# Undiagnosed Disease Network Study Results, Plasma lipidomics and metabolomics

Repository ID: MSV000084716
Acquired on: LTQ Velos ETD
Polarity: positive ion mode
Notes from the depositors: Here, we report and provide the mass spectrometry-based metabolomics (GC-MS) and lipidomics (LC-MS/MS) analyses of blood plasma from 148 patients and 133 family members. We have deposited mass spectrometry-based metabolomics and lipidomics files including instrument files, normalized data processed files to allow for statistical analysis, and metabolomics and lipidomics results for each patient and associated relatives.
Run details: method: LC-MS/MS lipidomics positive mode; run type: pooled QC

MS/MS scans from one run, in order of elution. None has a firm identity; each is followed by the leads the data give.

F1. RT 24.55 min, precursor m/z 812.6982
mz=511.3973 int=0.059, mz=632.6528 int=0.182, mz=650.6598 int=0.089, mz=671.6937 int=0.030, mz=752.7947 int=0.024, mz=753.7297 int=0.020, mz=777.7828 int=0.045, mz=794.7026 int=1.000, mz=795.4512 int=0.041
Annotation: Ion formula probably C48H94NO8+. A better scan would help confirm this. Some main peaks are unassigned, so the spectrum may be mixed.

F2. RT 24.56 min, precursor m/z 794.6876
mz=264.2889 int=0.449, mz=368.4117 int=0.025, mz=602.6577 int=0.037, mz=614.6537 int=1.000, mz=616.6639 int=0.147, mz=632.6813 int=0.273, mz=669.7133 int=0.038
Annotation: Ion formula C48H92NO7+; adduct and structure open. A better scan would help confirm this.

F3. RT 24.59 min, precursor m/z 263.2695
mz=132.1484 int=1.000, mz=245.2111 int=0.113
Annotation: Ion formula probably C14H35N2O2+. A better scan would help confirm this.

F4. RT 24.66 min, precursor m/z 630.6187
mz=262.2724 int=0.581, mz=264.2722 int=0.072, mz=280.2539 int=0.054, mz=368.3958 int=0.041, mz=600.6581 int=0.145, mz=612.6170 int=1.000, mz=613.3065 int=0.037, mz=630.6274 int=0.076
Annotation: Ion formula probably C42H80NO2+. A better scan would help confirm this.

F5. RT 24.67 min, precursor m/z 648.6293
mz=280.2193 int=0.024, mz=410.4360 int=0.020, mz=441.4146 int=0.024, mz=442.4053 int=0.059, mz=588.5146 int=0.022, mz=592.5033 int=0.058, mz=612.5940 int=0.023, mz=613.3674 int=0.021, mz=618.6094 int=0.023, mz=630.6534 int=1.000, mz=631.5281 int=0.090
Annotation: Ion formula C42H82NO3+; adduct and structure open. A better scan would help confirm this.

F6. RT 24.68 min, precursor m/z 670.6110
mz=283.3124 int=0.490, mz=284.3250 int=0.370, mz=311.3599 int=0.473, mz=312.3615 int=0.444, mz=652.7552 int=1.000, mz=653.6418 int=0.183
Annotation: Ion formula C42H81NNaO3+; adduct and structure open. Another ion of the same compound would help confirm this.

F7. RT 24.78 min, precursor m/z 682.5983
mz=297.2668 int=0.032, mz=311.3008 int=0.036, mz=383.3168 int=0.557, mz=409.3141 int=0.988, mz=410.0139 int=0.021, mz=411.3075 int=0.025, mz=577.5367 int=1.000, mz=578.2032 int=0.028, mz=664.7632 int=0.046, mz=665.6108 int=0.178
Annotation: Ion formula C41H80NO6+; adduct and structure open.

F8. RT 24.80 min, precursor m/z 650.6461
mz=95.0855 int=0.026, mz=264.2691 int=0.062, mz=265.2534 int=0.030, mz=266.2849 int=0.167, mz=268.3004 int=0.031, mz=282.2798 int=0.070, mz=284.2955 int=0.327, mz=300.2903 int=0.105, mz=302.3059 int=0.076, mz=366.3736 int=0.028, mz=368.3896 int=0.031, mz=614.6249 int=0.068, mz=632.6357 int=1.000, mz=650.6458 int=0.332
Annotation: A weak lead: Cer 42:1;O2, C42H83NO3, [M+H]+.
Peaks: m/z 650.6458 C42H84NO3+ precursor; m/z 632.6357 C42H82NO2+; m/z 614.6249 C42H80NO+; m/z 302.3059 C18H40NO2+; m/z 300.2903 C18H38NO2+; m/z 284.2955 C18H38NO+; m/z 282.2798 C18H36NO+; m/z 266.2849 C18H36N+; m/z 264.2691 C18H34N+

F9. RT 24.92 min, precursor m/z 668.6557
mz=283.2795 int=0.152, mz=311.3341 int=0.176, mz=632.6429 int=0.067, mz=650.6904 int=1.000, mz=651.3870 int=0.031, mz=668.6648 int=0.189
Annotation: Ion formula probably C42H86NO4+. A better scan would help confirm this. Some main peaks are unassigned, so the spectrum may be mixed.

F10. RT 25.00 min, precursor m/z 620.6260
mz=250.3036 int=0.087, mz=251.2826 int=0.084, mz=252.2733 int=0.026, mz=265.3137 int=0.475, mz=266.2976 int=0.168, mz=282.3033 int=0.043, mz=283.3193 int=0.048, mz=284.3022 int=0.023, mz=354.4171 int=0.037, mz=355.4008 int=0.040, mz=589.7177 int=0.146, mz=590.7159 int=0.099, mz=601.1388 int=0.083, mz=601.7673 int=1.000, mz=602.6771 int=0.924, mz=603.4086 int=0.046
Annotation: Ion formula probably C41H80NO2+. What was isolated is the M+2 isotope of that ion.

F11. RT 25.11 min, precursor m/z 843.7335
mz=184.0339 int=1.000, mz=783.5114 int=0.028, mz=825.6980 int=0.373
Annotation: Ion formula probably C49H100N2O6P+. A better scan would help confirm this.

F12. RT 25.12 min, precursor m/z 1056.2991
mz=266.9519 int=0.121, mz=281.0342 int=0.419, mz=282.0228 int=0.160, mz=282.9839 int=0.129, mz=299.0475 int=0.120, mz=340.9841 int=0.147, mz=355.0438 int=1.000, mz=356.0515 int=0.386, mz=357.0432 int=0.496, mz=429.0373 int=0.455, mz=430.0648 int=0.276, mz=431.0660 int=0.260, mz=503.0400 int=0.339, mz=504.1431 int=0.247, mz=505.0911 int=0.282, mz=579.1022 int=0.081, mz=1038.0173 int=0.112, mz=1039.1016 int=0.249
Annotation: Reads as siloxane background ion. A better scan would help confirm this.

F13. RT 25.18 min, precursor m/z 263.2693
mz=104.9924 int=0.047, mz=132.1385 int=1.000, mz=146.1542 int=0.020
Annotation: Ion formula probably C14H35N2O2+.
Peaks: m/z 132.1385 C7H18NO+

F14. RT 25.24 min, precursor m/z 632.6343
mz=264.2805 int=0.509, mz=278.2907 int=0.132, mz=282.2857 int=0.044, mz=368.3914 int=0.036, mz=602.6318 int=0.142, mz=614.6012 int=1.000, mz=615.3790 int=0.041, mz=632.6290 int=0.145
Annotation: Probably Cer 42:1;O2, C42H83NO3, as [M+H-H2O]+. A better scan would help confirm this.
Peaks: m/z 632.6290 C42H82NO2+ precursor; m/z 614.6012 C42H78O2+•

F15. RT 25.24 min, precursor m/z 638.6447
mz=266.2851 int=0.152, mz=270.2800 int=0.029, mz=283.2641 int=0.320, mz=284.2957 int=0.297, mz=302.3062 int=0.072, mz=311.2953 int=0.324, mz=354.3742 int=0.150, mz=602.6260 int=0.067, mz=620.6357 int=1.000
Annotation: Probably Cer 41:0;O2, C41H83NO3, as [M+H]+.
Peaks: m/z 620.6357 C41H82NO2+; m/z 602.6260 C41H80NO+; m/z 354.3742 C23H48NO+; m/z 311.2953 C20H39O2+; m/z 302.3062 C18H40NO2+; m/z 284.2957 C18H38NO+; m/z 283.2641 C18H35O2+; m/z 266.2851 C18H36N+
